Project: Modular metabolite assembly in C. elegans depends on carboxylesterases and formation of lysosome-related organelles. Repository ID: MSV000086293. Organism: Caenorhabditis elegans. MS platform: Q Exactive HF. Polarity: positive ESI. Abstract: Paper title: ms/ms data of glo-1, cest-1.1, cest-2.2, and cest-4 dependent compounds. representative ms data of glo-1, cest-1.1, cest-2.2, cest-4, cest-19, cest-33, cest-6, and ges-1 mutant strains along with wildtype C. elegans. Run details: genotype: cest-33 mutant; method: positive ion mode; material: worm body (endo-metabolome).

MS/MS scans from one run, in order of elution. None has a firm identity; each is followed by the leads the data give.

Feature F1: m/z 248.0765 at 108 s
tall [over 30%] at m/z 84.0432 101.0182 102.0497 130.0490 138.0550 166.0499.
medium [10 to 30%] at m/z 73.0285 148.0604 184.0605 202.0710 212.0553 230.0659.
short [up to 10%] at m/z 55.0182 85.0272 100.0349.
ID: [M+H]+ of C9H13NO7; best candidate, uncertain: N(2)-Succinylglutamate, O=C(O)CCC(=O)NC(CCC(=O)O)C(=O)O. This ion alone may not settle the call. Estimated probability 0.51.

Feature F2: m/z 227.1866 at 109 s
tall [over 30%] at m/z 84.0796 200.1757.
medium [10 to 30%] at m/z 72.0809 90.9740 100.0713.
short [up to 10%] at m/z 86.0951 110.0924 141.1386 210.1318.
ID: Tentative composition C11H23N4O+. This spectrum alone may not be enough to confirm it. Estimated probability 0.57.

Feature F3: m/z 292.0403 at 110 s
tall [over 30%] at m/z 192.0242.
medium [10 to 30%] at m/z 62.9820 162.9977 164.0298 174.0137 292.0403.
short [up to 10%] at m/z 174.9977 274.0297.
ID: Mass differences fit C5H7NO3 to 162.9977. Ranked ion formulas (unconfirmed): C8H10N3O9+, score 0.27.

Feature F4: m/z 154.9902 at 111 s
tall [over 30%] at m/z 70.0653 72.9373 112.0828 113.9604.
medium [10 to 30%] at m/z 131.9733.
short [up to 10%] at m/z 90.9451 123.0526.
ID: Probably not a sample metabolite as such: iron adduct ion, FeC4H7N2O+. Estimated probability 0.95.

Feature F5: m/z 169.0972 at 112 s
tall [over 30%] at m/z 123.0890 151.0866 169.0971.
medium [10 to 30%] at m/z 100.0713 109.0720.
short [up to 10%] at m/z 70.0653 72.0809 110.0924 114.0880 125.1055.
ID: Mass differences fit H2O to 151.0866. Ion formula C8H13N2O2+; adduct and structure open. This scan alone may not settle the call.

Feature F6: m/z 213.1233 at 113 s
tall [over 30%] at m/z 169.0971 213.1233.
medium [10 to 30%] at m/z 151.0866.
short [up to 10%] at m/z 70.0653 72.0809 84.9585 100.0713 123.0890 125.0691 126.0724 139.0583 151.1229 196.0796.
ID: Tentative composition C10H17N2O3+. This spectrum alone may not be enough to confirm it.

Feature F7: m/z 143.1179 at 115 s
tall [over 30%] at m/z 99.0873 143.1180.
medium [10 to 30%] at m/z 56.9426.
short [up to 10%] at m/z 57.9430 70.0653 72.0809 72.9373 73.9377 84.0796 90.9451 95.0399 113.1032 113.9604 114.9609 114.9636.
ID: Fragments: 84.0796 C5H10N+, 72.0809 C4H10N+, 70.0653 C4H8N+. Tentative composition C7H15N2O+.

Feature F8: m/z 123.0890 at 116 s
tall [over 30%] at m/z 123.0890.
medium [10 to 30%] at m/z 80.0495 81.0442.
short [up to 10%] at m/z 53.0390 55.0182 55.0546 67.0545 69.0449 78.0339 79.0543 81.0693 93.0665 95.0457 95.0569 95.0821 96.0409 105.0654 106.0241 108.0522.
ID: Unassigned.

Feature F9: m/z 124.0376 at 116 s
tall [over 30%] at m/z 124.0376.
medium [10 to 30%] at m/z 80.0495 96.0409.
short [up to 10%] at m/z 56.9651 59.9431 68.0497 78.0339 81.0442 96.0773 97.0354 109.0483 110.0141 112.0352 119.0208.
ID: Mass differences fit CO to 96.0409.

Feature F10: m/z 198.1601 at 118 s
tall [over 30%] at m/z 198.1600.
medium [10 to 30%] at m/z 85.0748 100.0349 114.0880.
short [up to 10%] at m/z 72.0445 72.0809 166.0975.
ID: Tentative composition C10H20N3O+. This ion alone may not settle the call. Estimated probability 0.89.

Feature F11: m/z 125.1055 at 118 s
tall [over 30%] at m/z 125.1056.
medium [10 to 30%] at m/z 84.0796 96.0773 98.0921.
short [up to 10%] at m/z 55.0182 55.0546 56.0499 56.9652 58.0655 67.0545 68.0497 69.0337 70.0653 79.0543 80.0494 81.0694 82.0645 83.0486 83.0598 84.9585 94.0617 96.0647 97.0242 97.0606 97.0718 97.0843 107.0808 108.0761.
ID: Mass differences fit CH5N to 94.0617. Small ions: 83.0598 C4H7N2+, 82.0645 C5H8N+, 81.0694 C6H9+, 80.0494 C5H6N+.

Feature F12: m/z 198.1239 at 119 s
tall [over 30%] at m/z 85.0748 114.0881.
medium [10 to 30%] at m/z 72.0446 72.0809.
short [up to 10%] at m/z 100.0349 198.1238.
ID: Tentative composition C9H16N3O2+. This ion alone may not settle the call. Estimated probability 0.80.

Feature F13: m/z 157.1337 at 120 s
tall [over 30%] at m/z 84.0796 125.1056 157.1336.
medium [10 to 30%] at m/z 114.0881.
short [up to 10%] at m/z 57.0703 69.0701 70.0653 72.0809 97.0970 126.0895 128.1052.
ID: Mass differences fit CH4O to 125.1056. Fragments: 128.1052 C7H14NO+, 126.0895 C7H12NO+, 125.1056 C7H13N2+, 84.0796 C5H10N+, 72.0809 C4H10N+, 70.0653 C4H8N+. Ion C8H17N2O+, likely [M+H]+ of C8H16N2O; structure open. Estimated probability 0.83.

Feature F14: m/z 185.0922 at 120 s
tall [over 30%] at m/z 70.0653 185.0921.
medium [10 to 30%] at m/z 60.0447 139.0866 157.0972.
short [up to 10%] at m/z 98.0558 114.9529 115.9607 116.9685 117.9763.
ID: Mass differences fit CO to 157.0972, CH2O2 to 139.0866. Main product ions: 70.0653 C4H8N+, 60.0447 C2H6NO+. [M+H]+ of C8H12N2O3; a weak lead is O=C1NC(CO)C(=O)N2CCCC12 or something close to it. Estimated probability 0.61.
Candidates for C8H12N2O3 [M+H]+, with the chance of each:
- O=C1NC(CO)C(=O)N2CCCC12: 61%
- O=C1C(CO)NC(=O)N2CCCC12: 6%
- none of these: 33%

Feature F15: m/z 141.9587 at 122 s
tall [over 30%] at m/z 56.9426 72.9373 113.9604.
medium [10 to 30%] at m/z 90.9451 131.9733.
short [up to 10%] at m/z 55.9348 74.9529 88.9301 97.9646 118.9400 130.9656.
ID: Likely inorganic or metal-containing ion. Estimated probability 0.80.

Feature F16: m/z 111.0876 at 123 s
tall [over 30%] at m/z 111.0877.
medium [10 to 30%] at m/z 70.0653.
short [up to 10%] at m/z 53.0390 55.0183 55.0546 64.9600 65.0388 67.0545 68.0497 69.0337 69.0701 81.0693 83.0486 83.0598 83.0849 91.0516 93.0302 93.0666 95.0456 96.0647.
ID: No confident match or formula.

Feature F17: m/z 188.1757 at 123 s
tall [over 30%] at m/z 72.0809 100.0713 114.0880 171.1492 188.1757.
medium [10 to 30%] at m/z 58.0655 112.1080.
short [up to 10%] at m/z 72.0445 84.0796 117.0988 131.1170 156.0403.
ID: Tentative composition C9H22N3O+. This spectrum alone may not be enough to confirm it.

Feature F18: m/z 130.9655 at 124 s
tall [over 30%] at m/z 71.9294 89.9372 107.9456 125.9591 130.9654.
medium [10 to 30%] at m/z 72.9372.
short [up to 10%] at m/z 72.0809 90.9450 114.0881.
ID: Likely inorganic or metal-containing ion. Estimated probability 0.80.

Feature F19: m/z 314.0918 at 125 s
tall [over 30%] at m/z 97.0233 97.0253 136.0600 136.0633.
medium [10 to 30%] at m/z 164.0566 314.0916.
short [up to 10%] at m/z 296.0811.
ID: [M+H]+ of C11H15N5O4S; best candidate, uncertain: 5'-Deoxy-5'-(methylsulfinyl)adenosine, C[S+]([O-])CC1OC(n2cnc3c(N)ncnc32)C(O)C1O. Likely class: 5'-deoxyribonucleosides. This scan alone may not settle the call. Estimated probability 0.67.
Candidates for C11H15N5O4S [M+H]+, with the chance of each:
- 5'-Deoxy-5'-(methylsulfinyl)adenosine, C[S+]([O-])CC1OC(n2cnc3c(N)ncnc32)C(O)C1O: 67%
- none of these: 33%
